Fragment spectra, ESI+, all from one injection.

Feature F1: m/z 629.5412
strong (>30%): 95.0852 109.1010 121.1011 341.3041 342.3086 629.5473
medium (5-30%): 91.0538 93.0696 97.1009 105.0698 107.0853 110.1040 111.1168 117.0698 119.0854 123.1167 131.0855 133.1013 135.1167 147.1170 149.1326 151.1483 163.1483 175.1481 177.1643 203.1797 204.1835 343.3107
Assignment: By mass alone: 163.1483 C12H19+, 151.1483 C11H19+, 149.1326 C11H17+, 147.1170 C11H15+, 135.1167 C10H15+, 133.1013 C10H13+, 131.0855 C10H11+, 123.1167 C9H15+, 121.1011 C9H13+, 119.0854 C9H11+, 117.0698 C9H9+, 111.1168 C8H15+, 109.1010 C8H13+, 107.0853 C8H11+, 105.0698 C8H9+, 97.1009 C7H13+, 95.0852 C7H11+, 93.0696 C7H9+, 91.0538 C7H7+. Possible markers: 91.0538 (benzyl or tropylium). Retention time: 3021 s.

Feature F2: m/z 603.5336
strong (>30%): 95.0853 [C7H11+] 109.1011 [C8H13+] 603.5347 [C39H71O4+ precursor]
medium (5-30%): 93.0696 [C7H9+] 97.1010 [C7H13+] 107.0854 [C8H11+] 111.1167 [C8H15+] 121.1011 [C9H13+] 123.1168 [C9H15+] 135.1169 [C10H15+] 137.1324 [C10H17+] 149.1325 [C11H17+] 163.1481 [C12H19+] 247.2419 [C18H31+] 265.2525 [C18H33O+] 341.3050 [C21H41O3+]
weak (<5%): 91.0539 [C7H7+] 97.0646 [C6H9O+] 133.1010 [C10H13+] 147.1170 [C11H15+] 151.1481 [C11H19+] 153.1278 [C10H17O+] 161.1325 [C12H17+] 165.1634 [C12H21+] 175.1481 [C13H19+] 245.2254 [C18H29+] 263.2372 [C18H31O+] 267.2680 [C18H35O+]
Assignment: Ion C39H71O4+, likely [M+H-H2O]+ of C39H72O5; structure open. Likely class: Glycerolipids. Retention time: 3027 s.

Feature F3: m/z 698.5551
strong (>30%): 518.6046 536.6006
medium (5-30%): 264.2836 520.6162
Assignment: Reads as inorganic or metal-containing ion. Retention time: 3058 s.

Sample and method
Source: Homo sapiens
Instrument: LTQ Orbitrap Velos
Treatment: icMERS-CoV infection
Material: Calu-3 2B4 cells
Time: 24 hours
Method: lipidomics, positive mode
Data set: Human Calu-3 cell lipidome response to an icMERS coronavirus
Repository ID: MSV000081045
